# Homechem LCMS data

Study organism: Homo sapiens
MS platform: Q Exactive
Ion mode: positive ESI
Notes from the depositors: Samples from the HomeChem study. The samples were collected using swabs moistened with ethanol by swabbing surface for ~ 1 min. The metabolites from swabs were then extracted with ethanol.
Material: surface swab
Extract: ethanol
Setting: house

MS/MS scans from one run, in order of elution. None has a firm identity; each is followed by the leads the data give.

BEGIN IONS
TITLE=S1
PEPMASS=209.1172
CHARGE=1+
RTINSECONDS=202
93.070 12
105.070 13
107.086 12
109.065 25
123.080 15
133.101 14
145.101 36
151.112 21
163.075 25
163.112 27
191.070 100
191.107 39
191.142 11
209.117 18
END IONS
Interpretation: The ion is C12H17O3+.
Peaks:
209.117 = C12H17O3+ precursor
191.107 = C12H15O2+
163.112 = C11H15O+
163.075 = C10H11O2+
151.112 = C10H15O+
145.101 = C11H13+
133.101 = C10H13+
123.080 = C8H11O+
109.065 = C7H9O+
107.086 = C8H11+
105.070 = C8H9+
93.070 = C7H9+

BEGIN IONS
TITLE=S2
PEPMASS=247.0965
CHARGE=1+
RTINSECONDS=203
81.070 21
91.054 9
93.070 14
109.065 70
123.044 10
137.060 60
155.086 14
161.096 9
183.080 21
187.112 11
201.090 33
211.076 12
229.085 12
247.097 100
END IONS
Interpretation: C14H15O4+; most likely C14H14O4 as [M+H]+. No structure assigned.
Peaks:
247.097 = C14H15O4+ precursor
211.076 = C14H11O2+
201.090 = C13H13O2+
183.080 = C13H11O+
161.096 = C11H13O+
155.086 = C12H11+
137.060 = C8H9O2+
123.044 = C7H7O2+
109.065 = C7H9O+
93.070 = C7H9+
91.054 = C7H7+
81.070 = C6H9+

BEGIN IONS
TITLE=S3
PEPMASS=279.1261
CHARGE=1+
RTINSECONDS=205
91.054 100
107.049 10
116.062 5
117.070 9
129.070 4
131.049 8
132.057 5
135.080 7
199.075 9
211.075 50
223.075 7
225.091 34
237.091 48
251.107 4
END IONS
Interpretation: Candidate ion formulas, none certain: C15H20ClN2O+ 0.55. The first would be C15H19ClN2O as [M+H]+. Assuming C15H20ClN2O+: main product ions: 135.080 C9H11O+, 132.057 C6H11ClN+, 131.049 C9H7O+, 129.070 C10H9+, 117.070 C9H9+, 107.049 C7H7O+, 91.054 C7H7+. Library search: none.

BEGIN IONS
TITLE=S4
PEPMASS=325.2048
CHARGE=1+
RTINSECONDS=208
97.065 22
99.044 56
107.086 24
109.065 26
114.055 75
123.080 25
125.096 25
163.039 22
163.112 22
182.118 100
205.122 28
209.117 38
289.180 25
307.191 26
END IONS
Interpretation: Low-mass fragments fit 163.112 C11H15O+, 125.096 C8H13O+, 123.080 C8H11O+, 114.055 C5H8NO2+, 109.065 C7H9O+, 107.086 C8H11+, 99.044 C5H7O2+, 97.065 C6H9O+. No formula scored well. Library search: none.

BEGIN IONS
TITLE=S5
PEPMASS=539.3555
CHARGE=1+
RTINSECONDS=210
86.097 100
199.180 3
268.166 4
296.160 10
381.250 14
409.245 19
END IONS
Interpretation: Low-mass fragments fit 86.097 C5H12N+. Often a marker: 86.097 (leucine or isoleucine immonium); isomers are possible. No formula scored well. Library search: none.

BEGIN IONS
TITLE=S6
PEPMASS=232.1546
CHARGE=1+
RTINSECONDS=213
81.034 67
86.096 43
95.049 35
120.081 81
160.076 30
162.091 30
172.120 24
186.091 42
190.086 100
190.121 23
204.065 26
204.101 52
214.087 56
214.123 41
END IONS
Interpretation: Ion formula probably C11H22NO4+.

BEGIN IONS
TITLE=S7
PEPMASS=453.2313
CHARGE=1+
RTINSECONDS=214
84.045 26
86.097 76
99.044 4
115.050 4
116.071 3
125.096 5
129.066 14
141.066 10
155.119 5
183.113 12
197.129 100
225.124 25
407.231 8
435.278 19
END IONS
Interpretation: Low-mass fragments fit 141.066 C6H9N2O2+, 129.066 C5H9N2O2+, 125.096 C8H13O+, 86.097 C5H12N+, 84.045 C4H6NO+. Often a marker: 86.097 (leucine or isoleucine immonium), 84.045 (glutamate or glutamine fragment); isomers are possible. No formula scored well. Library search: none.

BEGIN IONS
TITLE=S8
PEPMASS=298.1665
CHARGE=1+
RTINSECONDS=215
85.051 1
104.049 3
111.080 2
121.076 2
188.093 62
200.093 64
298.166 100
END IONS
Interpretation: No formula scored well. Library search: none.

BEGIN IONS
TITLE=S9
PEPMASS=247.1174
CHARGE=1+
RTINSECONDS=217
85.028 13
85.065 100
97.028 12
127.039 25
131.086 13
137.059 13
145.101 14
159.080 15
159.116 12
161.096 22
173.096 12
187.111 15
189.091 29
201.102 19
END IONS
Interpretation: Losses from the precursor: C6H10O5 to 85.065. Low-mass fragments fit 127.039 C6H7O3+, 97.028 C5H5O2+, 85.065 C5H9O+, 85.028 C4H5O2+. Candidate ion formulas, none certain: C11H19O6+ 0.13. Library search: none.

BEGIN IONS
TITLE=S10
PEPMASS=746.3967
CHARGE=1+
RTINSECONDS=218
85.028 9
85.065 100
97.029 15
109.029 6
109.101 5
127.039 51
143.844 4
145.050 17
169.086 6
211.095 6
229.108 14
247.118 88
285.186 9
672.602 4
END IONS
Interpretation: Tentatively C=C1C2CCC3C4(C)CC(OC5OC(CO)C(OC6OC(CO)C(O)C(O)C6O)C(O)C5OC(=O)CC(C)C)CC(C(=O)O)C4CCC3(C2)C1O or a related isomer (C36H56O15, [M+NH4]+).
Ranked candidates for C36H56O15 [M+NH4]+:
C=C1C2CCC3C4(C)CC(OC5OC(CO)C(O)C(OC6OC(CO)C(O)C(O)C6O)C5OC(=O)CC(C)C)CC(C(=O)O)C4CCC3(C2)C1O (0.17)
C=C1C2CCC3C4(C)CC(OC5OC(CO)C(OC6OC(CO)C(O)C(O)C6O)C(O)C5OC(=O)CC(C)C)CC(C(=O)O)C4CCC3(C2)C1O (0.10)
something else (0.73)
Peaks:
285.186 = C19H25O2+
247.118 = C11H19O6+
229.108 = C11H17O5+
169.086 = C9H13O3+
145.050 = C6H9O4+
127.039 = C6H7O3+
109.101 = C8H13+
109.029 = C6H5O2+
97.029 = C5H5O2+
85.065 = C5H9O+
85.028 = C4H5O2+

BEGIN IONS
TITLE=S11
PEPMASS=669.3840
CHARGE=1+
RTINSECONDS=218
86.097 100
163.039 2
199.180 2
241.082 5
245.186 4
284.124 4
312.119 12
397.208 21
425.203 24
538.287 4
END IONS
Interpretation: C31H53N6O10+; most likely C31H52N6O10 as [M+H]+. No structure assigned.
Peaks:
538.287 = C25H40N5O8+
425.203 = C19H29N4O7+
312.119 = C13H18N3O6+
284.124 = C12H18N3O5+
245.186 = C12H25N2O3+
241.082 = C10H13N2O5+
86.097 = C5H12N+

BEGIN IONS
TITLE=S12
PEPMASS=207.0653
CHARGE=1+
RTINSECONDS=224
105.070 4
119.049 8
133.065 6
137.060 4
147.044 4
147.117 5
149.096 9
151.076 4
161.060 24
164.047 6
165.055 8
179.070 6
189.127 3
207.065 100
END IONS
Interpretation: C11H11O4+; most likely C11H10O4 as [M+H]+. No structure assigned.
Peaks:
207.065 = C11H11O4+ precursor
179.070 = C10H11O3+
165.055 = C9H9O3+
164.047 = C9H8O3+•
161.060 = C10H9O2+
151.076 = C9H11O2+
147.044 = C9H7O2+
137.060 = C8H9O2+
133.065 = C9H9O+
119.049 = C8H7O+
105.070 = C8H9+

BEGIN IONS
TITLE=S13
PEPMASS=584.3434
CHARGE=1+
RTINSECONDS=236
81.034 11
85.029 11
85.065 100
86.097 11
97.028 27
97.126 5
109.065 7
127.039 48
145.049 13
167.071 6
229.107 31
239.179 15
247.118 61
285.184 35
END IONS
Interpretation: Tentatively C=C1C2CCC3C4(C)CC(OC5OC(COC(=O)CC(C)C)C(O)C(O)C5O)CC(C(=O)O)C4CCC3(C2)C1O or a related isomer (C30H46O10, [M+NH4]+).
Ranked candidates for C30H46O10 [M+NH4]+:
C=C1C2CCC3C4(C)CC(OC5OC(COC(=O)CC(C)C)C(O)C(O)C5O)CC(C(=O)O)C4CCC3(C2)C1O (0.31)
C=C1C2CCC3C4(C)CC(OC5OC(CO)C(O)C(O)C5OC(=O)CC(C)C)CC(C(=O)O)C4CCC3(C2)C1O (0.30)
something else (0.39)
Peaks:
285.184 = C19H25O2+
247.118 = C11H19O6+
239.179 = C18H23+
229.107 = C11H17O5+
167.071 = C9H11O3+
145.049 = C6H9O4+
127.039 = C6H7O3+
109.065 = C7H9O+
97.028 = C5H5O2+
85.065 = C5H9O+
85.029 = C4H5O2+
81.034 = C5H5O+

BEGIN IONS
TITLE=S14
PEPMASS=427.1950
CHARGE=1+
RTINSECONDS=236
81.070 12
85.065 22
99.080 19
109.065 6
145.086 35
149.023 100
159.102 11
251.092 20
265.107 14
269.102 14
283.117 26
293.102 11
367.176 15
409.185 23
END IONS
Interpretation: C21H31O9+; most likely C21H30O9 as [M+H]+. No structure assigned.
Peaks:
409.185 = C21H29O8+
367.176 = C19H27O7+
293.102 = C15H17O6+
283.117 = C14H19O6+
269.102 = C13H17O6+
265.107 = C14H17O5+
251.092 = C13H15O5+
159.102 = C8H15O3+
149.023 = C8H5O3+
145.086 = C7H13O3+
109.065 = C7H9O+
99.080 = C6H11O+
85.065 = C5H9O+
81.070 = C6H9+

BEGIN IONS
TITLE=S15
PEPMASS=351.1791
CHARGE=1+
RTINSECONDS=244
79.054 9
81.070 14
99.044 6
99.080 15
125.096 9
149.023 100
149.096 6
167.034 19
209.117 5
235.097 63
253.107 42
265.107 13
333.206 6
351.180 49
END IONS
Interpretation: Ion formula probably C19H27O6+.
Peaks:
351.180 = C19H27O6+ precursor
265.107 = C14H17O5+
253.107 = C13H17O5+
235.097 = C13H15O4+
209.117 = C12H17O3+
167.034 = C8H7O4+
149.096 = C10H13O+
149.023 = C8H5O3+
125.096 = C8H13O+
99.080 = C6H11O+
99.044 = C5H7O2+
81.070 = C6H9+
79.054 = C6H7+
